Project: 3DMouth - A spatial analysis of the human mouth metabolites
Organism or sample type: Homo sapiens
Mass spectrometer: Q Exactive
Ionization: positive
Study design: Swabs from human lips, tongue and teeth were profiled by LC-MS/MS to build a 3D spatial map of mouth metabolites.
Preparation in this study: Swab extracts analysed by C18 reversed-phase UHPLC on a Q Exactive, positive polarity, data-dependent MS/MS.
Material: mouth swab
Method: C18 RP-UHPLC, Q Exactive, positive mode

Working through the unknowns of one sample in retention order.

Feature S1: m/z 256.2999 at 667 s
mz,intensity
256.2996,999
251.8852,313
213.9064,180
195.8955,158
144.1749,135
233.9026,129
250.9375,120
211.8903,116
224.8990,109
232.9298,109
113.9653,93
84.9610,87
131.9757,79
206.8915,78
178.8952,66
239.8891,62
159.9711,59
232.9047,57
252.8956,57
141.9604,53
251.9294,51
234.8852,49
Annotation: Likely inorganic or metal-containing ion.

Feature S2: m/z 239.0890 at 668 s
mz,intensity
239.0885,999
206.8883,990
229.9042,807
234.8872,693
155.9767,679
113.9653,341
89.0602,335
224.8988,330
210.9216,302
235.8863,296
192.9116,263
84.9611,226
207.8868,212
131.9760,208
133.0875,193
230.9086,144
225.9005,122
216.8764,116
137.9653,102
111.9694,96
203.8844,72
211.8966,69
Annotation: Likely inorganic or metal-containing ion.

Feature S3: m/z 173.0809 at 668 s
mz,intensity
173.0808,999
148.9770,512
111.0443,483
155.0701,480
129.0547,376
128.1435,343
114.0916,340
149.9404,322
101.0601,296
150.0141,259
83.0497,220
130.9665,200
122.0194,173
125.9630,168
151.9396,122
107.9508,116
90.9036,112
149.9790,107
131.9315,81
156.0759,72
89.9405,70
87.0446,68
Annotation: Ion formula C8H13O4+; adduct and structure open.

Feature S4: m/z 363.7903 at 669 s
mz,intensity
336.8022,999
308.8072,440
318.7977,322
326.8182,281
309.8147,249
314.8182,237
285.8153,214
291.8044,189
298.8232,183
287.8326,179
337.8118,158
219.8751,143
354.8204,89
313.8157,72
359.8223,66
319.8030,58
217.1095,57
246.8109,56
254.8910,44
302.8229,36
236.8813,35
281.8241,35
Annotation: Likely inorganic or metal-containing ion.

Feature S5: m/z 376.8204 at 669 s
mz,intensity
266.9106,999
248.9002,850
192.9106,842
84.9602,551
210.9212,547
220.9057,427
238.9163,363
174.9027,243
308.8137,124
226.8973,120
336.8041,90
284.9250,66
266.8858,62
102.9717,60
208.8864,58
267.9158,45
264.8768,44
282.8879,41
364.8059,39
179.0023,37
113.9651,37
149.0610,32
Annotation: Likely inorganic or metal-containing ion.

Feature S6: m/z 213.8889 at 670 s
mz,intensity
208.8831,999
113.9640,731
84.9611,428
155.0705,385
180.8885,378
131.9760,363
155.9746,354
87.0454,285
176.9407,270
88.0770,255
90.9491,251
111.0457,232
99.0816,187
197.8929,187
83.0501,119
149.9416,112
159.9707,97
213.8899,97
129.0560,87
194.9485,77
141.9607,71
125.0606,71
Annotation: Likely inorganic or metal-containing ion.

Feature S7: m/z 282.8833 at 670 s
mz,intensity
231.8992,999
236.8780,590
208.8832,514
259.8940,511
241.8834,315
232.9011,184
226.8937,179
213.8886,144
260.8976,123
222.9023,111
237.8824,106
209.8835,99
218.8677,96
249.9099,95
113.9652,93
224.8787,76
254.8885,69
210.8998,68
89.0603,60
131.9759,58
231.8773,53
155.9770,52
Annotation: Likely inorganic or metal-containing ion.

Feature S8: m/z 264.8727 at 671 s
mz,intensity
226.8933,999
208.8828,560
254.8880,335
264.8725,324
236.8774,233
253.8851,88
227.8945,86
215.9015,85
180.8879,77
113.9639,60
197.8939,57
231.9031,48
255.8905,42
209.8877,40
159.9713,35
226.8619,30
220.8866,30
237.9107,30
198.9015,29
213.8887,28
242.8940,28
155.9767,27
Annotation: Likely inorganic or metal-containing ion.

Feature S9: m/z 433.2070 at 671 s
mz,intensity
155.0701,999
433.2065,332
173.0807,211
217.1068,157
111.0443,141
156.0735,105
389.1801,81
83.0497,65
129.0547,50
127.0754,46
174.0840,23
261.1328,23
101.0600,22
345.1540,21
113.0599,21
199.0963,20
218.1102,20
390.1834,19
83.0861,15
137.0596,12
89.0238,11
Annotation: Tentative composition C20H33O10+. Another ion of the same compound would help confirm this.

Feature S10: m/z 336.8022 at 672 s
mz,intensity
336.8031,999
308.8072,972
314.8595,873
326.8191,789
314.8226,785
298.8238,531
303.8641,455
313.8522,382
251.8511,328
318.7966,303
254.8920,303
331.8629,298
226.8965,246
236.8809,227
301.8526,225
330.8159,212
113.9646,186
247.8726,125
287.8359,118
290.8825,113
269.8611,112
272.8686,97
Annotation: Likely inorganic or metal-containing ion.

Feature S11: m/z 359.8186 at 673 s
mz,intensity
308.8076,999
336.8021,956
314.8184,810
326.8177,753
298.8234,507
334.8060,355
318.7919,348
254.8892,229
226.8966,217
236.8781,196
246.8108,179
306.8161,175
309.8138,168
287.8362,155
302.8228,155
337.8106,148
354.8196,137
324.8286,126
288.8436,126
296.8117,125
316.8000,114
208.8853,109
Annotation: Likely inorganic or metal-containing ion.

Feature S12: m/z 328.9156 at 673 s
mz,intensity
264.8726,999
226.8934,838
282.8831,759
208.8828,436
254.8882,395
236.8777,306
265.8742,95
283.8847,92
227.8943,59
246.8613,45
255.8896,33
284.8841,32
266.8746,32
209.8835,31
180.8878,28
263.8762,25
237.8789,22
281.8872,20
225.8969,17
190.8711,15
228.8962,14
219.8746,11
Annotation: Likely inorganic or metal-containing ion.

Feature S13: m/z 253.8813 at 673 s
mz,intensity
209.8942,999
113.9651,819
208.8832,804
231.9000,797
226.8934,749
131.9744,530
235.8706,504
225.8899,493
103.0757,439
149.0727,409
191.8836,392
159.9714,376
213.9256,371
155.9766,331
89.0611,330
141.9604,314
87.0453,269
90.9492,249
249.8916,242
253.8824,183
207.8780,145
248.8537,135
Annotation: Likely inorganic or metal-containing ion.

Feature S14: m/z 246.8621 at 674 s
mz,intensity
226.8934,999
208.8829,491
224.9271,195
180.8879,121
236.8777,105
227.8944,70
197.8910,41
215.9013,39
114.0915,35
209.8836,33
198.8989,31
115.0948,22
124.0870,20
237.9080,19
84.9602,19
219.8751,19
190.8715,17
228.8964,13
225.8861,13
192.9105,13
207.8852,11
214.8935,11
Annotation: Likely inorganic or metal-containing ion.

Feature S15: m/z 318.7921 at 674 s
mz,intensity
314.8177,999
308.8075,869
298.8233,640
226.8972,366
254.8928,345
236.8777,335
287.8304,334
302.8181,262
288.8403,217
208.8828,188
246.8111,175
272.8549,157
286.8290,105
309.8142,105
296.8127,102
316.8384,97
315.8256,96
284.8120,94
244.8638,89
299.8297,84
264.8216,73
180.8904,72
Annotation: Likely inorganic or metal-containing ion.
